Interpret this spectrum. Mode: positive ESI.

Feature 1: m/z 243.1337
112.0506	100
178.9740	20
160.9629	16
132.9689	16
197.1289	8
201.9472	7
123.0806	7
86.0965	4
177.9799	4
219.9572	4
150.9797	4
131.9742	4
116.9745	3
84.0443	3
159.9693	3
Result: Best ion formula, uncertain: C11H19N2O4+. This spectrum alone may not be enough to confirm it. Eluted at 3.5 min.

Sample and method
Organism: Homo sapiens
Acquired on: Q Exactive
Study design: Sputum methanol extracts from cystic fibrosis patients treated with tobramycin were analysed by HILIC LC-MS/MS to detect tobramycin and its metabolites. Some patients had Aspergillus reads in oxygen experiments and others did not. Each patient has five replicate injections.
Treatment: tobramycin
Method: HILIC positive DDA Q Exactive
Material: sputum
Extract: methanol, then water/methanol 4:1
Aspergillus reads: absent
Clinical group: cystic fibrosis
Data set: HILIC LC-MS/MS of sputum from CF patients treated with tobramycin
Tags: Cystic fibrosis, HILIC, Sputum
